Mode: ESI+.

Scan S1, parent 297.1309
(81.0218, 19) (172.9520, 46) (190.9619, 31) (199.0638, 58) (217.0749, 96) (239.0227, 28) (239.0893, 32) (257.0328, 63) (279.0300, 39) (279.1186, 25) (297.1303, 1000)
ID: Ion formula probably C13H22NaO6+. This ion alone may not settle the call. Eluted at 49 s.

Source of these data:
Source given for the study: Homo sapiens
MS platform: Q Exactive
Setting: house
Material: surface swab
Extract: ethanol
Project: Homechem LCMS data
Repository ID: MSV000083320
